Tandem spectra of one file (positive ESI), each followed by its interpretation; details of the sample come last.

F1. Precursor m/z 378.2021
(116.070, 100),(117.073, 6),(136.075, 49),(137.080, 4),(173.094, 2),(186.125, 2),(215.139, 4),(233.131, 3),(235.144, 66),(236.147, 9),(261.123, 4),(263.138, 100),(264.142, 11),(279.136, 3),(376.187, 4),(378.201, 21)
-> Tentatively Val-Tyr-Pro, CC(C)C(N)C(=O)NC(Cc1ccc(O)cc1)C(=O)N1CCCC1C(=O)O or a related isomer (C19H27N3O5, [M+H]+). Class: Carboxylic acids and derivatives. Retention 1.9 min.
Possible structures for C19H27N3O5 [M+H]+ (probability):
Val-Tyr-Pro, CC(C)C(N)C(=O)NC(Cc1ccc(O)cc1)C(=O)N1CCCC1C(=O)O: 0.13
Tyr-Val-Pro, CC(C)C(NC(=O)C(N)Cc1ccc(O)cc1)C(=O)N1CCCC1C(=O)O: 0.04
not listed: 0.83
Annotated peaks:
116.070 C5H10NO2+
136.075 C8H10NO+
215.139 C10H19N2O3+
235.144 C13H19N2O2+
261.123 C14H17N2O3+
263.138 C14H19N2O3+
378.201 precursor

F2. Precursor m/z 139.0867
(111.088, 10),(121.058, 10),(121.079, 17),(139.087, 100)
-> Ion formula C7H11N2O+; adduct and structure open. This scan alone may not settle the call. Retention 4.2 min.

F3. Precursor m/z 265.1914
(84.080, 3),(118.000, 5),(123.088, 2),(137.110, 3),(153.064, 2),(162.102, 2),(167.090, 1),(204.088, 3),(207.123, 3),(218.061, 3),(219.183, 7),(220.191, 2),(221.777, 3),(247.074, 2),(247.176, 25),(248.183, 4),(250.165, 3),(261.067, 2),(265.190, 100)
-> Tentative composition C15H25N2O2+. Retention 4.3 min.

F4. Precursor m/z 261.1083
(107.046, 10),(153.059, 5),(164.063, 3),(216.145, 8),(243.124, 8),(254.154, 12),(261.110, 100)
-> Tentative composition C15H17O4+. This scan alone may not settle the call. Retention 4.1 min.

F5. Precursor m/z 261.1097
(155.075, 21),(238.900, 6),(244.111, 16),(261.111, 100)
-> Tentative composition C15H17O4+. This scan alone may not settle the call. Retention 4.3 min.

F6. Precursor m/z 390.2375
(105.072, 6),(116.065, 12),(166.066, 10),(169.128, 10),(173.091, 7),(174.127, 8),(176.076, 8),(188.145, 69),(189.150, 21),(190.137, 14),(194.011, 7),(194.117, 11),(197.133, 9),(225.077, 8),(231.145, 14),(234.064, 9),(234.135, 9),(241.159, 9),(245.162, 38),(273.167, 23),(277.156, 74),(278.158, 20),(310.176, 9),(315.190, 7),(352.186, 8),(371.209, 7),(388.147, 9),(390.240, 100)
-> Tentative composition C21H32N3O4+. This scan alone may not settle the call. Retention 4.0 min.
Annotated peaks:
105.072 C8H9+
166.066 C12H8N+
173.091 C7H13N2O3+
174.127 C12H16N+
188.145 C13H18N+
194.117 C11H16NO2+
197.133 C15H17+
241.159 C17H21O+
390.240 precursor

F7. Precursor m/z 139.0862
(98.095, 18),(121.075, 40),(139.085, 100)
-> Ion C7H11N2O+, likely [M+H]+ of C7H10N2O; structure open. This scan alone may not settle the call. Retention 4.3 min.
Annotated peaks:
121.075 C7H9N2+ (H2O lost)
139.085 precursor

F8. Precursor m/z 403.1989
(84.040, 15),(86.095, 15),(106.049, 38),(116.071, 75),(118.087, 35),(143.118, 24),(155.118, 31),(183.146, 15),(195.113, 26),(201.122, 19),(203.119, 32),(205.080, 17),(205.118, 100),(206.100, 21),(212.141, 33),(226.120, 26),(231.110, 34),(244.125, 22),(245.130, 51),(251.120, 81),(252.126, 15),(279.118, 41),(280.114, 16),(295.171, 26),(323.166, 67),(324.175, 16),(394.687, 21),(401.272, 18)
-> Fragments with one fitting formula: 118.087 C5H12NO2+, 116.071 C5H10NO2+, 106.049 C3H8NO3+, 86.095 C5H12N+. Formula: undetermined. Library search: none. Retention 2.8 min.

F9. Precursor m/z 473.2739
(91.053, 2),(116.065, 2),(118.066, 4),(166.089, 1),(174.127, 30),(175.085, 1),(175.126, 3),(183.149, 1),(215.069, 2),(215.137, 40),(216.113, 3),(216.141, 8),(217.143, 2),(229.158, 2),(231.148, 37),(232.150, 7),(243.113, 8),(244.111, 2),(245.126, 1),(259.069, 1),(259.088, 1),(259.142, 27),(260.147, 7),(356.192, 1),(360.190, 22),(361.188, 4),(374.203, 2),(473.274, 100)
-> Tentative composition C25H37N4O5+. Retention 3.7 min.
Annotated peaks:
118.066 C8H8N+
174.127 C12H16N+
215.069 C13H11O3+
215.137 C10H19N2O3+
216.113 C12H14N3O+
229.158 C16H21O+
231.148 C14H19N2O+
243.113 C14H15N2O2+
244.111 C18H14N+
360.190 C19H26N3O4+
374.203 C20H28N3O4+ (C5H9NO lost)
473.274 precursor

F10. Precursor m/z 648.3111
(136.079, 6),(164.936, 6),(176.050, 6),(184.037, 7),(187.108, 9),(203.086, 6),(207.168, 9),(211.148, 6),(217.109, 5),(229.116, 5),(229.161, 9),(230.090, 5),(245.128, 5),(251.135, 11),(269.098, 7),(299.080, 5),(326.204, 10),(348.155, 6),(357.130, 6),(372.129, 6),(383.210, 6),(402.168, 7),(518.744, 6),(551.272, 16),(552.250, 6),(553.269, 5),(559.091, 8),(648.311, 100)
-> Ion C31H43N7NaO7+, likely [M+Na]+ of C31H43N7O7; structure open. Another ion of the same compound would help confirm this. Retention 4.4 min.
Annotated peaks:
211.148 C16H19+
229.161 C8H22N4NaO2+
648.311 precursor

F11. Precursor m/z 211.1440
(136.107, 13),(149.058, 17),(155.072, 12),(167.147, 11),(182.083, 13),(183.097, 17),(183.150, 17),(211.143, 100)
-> Ion formula C11H19N2O2+; adduct and structure open. This scan alone may not settle the call. Retention 4.0 min.

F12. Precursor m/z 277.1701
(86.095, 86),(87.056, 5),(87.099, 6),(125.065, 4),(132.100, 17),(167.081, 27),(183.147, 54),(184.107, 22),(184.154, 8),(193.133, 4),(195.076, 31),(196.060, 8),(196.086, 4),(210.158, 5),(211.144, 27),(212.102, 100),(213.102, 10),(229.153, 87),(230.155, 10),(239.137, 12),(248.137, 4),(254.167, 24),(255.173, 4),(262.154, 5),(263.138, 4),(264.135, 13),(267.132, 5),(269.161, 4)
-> Fragments with one fitting formula: 87.056 C3H7N2O+, 86.095 C5H12N+. Possible markers: 86.095 (leucine or isoleucine immonium). Formula: undetermined. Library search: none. Retention 2.7 min.

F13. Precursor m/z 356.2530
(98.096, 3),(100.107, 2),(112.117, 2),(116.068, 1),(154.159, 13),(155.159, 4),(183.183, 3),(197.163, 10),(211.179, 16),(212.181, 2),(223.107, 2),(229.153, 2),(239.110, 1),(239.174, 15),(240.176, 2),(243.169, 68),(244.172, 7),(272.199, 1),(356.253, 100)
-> Ion C18H34N3O4+, likely [M+H]+ of C18H33N3O4; structure open. Class: Carboxylic acids and derivatives. This scan alone may not settle the call. Retention 3.2 min.
Annotated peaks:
98.096 C6H12N+
154.159 C10H20N+
197.163 C11H21N2O+
211.179 C12H23N2O+
239.174 C13H23N2O2+
243.169 C12H23N2O3+
356.253 precursor

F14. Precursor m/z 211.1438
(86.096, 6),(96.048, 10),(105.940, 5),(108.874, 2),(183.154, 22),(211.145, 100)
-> Tentative composition C11H19N2O2+. Retention 4.1 min.

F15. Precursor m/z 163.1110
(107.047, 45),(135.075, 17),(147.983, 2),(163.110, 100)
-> Ion formula C11H15O+; adduct and structure open. This scan alone may not settle the call. Retention 4.2 min.
Annotated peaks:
107.047 C7H7O+ (C4H8 lost)
163.110 precursor

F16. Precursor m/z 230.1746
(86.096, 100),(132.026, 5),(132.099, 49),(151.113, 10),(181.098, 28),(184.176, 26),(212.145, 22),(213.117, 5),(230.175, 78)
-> Ion formula C12H24NO3+; adduct and structure open. This scan alone may not settle the call. Retention 4.2 min.

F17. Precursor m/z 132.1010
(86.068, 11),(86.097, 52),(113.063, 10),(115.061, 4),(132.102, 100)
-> Tentative composition C6H14NO2+. Retention 4.3 min.
Annotated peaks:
86.097 C5H12N+ (CH2O2 lost)
132.102 precursor

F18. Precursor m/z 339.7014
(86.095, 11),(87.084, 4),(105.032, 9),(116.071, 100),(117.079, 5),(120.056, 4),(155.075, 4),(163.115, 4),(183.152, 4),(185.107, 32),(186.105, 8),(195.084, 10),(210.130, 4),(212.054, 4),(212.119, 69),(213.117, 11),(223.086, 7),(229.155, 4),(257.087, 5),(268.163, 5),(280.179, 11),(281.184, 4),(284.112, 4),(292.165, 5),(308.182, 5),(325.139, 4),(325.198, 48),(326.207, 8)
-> Fragments with one fitting formula: 116.071 C5H10NO2+, 86.095 C5H12N+. Formula: undetermined. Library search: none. Retention 3.7 min.

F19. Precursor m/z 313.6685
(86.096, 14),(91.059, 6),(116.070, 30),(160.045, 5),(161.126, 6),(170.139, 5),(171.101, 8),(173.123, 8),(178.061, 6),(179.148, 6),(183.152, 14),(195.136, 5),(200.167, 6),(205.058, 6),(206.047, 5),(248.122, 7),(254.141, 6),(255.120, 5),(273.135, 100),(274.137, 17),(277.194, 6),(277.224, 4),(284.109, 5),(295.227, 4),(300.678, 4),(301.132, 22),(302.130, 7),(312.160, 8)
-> Fragments with one fitting formula: 86.096 C5H12N+. Formula: undetermined. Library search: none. Retention 4.2 min.

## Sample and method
Species: Staphylococcus epidermidis
MS platform: maXis
Study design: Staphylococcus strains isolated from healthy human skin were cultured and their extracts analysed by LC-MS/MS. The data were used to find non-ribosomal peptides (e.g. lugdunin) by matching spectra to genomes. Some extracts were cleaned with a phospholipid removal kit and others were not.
Sample: material: bacterial culture supernatant extract; medium: Tryptic Soy Broth; setting: healthy human skin isolate; extract: methanol
Data set: Staphylococcus healthy skin isolates
